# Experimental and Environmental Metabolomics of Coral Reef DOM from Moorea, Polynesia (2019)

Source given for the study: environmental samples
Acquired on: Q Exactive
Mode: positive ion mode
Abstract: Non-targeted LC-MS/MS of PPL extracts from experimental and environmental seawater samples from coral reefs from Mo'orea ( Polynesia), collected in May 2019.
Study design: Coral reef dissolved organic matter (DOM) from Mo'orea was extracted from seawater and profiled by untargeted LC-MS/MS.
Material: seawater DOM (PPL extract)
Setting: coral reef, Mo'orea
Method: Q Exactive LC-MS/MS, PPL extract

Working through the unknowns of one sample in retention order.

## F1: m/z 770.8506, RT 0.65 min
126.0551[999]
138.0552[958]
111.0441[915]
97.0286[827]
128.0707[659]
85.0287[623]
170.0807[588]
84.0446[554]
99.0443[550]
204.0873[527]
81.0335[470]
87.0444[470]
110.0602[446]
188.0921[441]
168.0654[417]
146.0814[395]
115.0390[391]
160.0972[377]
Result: Small ions: 168.0654 C8H10NO3+, 160.0972 C7H14NO3+, 146.0814 C6H12NO3+, 138.0552 C7H8NO2+, 128.0707 C6H10NO2+, 126.0551 C6H8NO2+, 115.0390 C5H7O3+, 111.0441 C6H7O2+, 110.0602 C6H8NO+, 99.0443 C5H7O2+, 97.0286 C5H5O2+, 87.0444 C4H7O2+, 85.0287 C4H5O2+, 84.0446 C4H6NO+, 81.0335 C5H5O+.

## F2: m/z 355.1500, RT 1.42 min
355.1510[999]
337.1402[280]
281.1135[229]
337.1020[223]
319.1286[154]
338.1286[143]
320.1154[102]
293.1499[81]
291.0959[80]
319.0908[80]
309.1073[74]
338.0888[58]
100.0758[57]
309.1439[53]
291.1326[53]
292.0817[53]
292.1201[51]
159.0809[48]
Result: Best ion formula, uncertain: C16H23N2O7+. (p = 0.75).
Peak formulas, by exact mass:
355.1510 C16H23N2O7+ (precursor)
337.1402 C16H21N2O6+ (H2O lost)
319.1286 C16H19N2O5+ (2 H2O lost)
309.1439 C15H21N2O5+ (CH2O2 lost)
309.1073 C14H17N2O6+ (C2H6O lost)
293.1499 C15H21N2O4+ (CH2O3 lost)
292.0817 C14H14NO6+ (C2H9NO lost)
281.1135 C13H17N2O5+ (C3H6O2 lost)
159.0809 C11H11O+ (C5H12N2O6 lost)
100.0758 C5H10NO+

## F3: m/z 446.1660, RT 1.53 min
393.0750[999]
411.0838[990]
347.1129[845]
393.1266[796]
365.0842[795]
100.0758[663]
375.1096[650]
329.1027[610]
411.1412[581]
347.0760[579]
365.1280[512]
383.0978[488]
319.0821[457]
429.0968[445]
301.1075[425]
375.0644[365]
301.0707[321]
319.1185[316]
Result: The ion is C19H28NO11+. (p = 0.99).
Peak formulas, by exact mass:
393.1266 C15H23NO11+•
383.0978 C17H19O10+ (C2H9NO lost)
347.1129 C18H19O7+ (CH9NO4 lost)
347.0760 C17H15O8+ (C2H13NO3 lost)
329.1027 C18H17O6+ (CH11NO5 lost)
319.1185 C17H19O6+ (C2H9NO5 lost)
319.0821 C16H15O7+ (C3H13NO4 lost)
301.1075 C17H17O5+ (C2H11NO6 lost)
301.0707 C16H13O6+ (C3H15NO5 lost)

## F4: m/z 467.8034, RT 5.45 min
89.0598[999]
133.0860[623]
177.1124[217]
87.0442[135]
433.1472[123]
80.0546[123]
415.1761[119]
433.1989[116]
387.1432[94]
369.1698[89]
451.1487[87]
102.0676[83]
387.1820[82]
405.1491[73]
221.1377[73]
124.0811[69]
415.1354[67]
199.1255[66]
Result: Small ions: 133.0860 C6H13O3+, 89.0598 C4H9O2+, 87.0442 C4H7O2+.

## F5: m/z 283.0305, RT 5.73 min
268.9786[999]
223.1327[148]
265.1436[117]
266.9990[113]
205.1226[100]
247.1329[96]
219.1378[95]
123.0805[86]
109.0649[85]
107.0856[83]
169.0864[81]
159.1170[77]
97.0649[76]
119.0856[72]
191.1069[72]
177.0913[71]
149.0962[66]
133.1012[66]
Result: Unknown.

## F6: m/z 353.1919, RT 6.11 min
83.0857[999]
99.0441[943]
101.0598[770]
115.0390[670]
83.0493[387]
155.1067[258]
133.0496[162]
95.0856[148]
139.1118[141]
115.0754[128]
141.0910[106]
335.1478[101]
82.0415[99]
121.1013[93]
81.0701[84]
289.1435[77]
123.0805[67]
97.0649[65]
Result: Candidate ion formulas, none certain: C14H29N2O8+, score 0.60. Assuming C14H29N2O8+: fragment formulas: 155.1067 C9H15O2+, 141.0910 C8H13O2+, 139.1118 C9H15O+, 133.0496 C5H9O4+, 123.0805 C8H11O+, 121.1013 C9H13+, 115.0754 C6H11O2+, 115.0390 C5H7O3+, 101.0598 C5H9O2+, 99.0441 C5H7O2+, 97.0649 C6H9O+, 95.0856 C7H11+, 83.0857 C6H11+, 83.0493 C5H7O+, 81.0701 C6H9+.

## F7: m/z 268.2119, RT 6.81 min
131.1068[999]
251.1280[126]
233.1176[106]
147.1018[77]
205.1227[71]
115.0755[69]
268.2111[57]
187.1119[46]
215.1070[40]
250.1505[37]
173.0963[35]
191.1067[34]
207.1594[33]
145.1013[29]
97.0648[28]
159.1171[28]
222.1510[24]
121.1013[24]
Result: Best ion formula, uncertain: C12H30NO5+. (p = 0.53).
Peak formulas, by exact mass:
268.2111 C12H30NO5+ (precursor)
147.1018 C7H15O3+ (C5H15NO2 lost)
131.1068 C7H15O2+ (C5H15NO3 lost)
115.0755 C6H11O2+ (C6H19NO3 lost)

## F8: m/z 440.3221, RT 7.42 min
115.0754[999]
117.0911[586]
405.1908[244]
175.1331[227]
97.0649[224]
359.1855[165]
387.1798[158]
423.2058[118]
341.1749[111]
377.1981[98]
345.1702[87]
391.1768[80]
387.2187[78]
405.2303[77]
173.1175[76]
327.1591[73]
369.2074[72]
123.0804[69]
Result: Likely formula C21H42O8 ([M+NH4]+, ion C21H46NO8+). Class: Organooxygen compounds. A better scan would help confirm this. (p = 0.90).
Peak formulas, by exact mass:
175.1331 C9H19O3+
173.1175 C9H17O3+
123.0804 C8H11O+
117.0911 C6H13O2+
115.0754 C6H11O2+
97.0649 C6H9O+

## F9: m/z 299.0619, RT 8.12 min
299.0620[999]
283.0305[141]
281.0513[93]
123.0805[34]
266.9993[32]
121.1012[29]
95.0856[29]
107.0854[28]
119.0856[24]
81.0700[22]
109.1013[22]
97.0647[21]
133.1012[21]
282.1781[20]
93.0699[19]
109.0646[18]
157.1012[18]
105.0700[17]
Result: Neutral losses: H2O to 281.0513. Small ions: 109.0646 C7H9O+, 97.0647 C6H9O+, 95.0856 C7H11+, 93.0699 C7H9+, 81.0700 C6H9+.

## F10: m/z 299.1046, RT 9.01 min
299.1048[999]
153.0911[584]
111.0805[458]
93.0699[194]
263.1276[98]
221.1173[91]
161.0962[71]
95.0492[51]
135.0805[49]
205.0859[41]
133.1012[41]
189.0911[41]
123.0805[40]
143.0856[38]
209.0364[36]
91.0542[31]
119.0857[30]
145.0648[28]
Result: Best ion formula, uncertain: C16H20KO3+. Another ion of the same compound would help confirm this. (p = 0.52).
Peak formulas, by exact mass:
299.1048 C16H20KO3+ (precursor)
221.1173 C13H17O3+ (C3H3K lost)
209.0364 C12H10KO+ (C4H10O2 lost)
205.0859 C12H13O3+ (C4H7K lost)
189.0911 C12H13O2+ (C4H7KO lost)
161.0962 C11H13O+ (C5H7KO2 lost)
153.0911 C9H13O2+ (C7H7KO lost)
145.0648 C10H9O+ (C6H11KO2 lost)
143.0856 C11H11+ (C5H9KO3 lost)
135.0805 C9H11O+ (C7H9KO2 lost)
133.1012 C10H13+ (C6H7KO3 lost)
123.0805 C8H11O+ (C8H9KO2 lost)
119.0857 C9H11+ (C7H9KO3 lost)
111.0805 C7H11O+ (C9H9KO2 lost)
95.0492 C6H7O+
93.0699 C7H9+
91.0542 C7H7+

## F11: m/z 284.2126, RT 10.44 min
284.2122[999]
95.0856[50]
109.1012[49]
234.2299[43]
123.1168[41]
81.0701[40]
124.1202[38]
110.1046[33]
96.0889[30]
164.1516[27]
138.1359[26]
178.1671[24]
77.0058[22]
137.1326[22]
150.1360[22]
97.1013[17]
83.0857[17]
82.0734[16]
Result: Small ions: 137.1326 C10H17+, 123.1168 C9H15+, 109.1012 C8H13+, 97.1013 C7H13+, 95.0856 C7H11+, 83.0857 C6H11+, 81.0701 C6H9+.

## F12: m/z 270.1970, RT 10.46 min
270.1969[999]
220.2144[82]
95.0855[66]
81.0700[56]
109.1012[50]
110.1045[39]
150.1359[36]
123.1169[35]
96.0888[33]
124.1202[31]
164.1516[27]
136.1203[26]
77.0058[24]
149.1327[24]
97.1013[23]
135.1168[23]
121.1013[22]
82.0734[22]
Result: Small ions: 149.1327 C11H17+, 135.1168 C10H15+, 123.1169 C9H15+, 121.1013 C9H13+, 109.1012 C8H13+, 97.1013 C7H13+, 95.0855 C7H11+, 81.0700 C6H9+.

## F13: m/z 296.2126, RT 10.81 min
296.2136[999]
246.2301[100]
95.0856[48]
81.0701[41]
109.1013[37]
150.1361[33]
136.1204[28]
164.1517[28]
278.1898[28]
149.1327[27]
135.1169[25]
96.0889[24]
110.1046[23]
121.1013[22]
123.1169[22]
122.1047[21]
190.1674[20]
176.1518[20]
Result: Small ions: 149.1327 C11H17+, 135.1169 C10H15+, 123.1169 C9H15+, 121.1013 C9H13+, 109.1013 C8H13+, 95.0856 C7H11+, 81.0701 C6H9+.

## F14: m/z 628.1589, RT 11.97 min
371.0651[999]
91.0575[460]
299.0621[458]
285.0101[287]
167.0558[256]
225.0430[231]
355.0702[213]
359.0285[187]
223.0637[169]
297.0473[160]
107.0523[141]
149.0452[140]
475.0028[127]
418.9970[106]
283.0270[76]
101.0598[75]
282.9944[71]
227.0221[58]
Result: Reads as siloxane background ion. (p = 0.95)

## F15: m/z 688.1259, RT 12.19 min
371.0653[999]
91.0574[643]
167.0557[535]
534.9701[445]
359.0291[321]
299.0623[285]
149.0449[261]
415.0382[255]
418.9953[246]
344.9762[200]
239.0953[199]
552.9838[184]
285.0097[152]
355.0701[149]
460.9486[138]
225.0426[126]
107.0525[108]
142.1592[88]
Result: Reads as siloxane background ion. (p = 0.95)
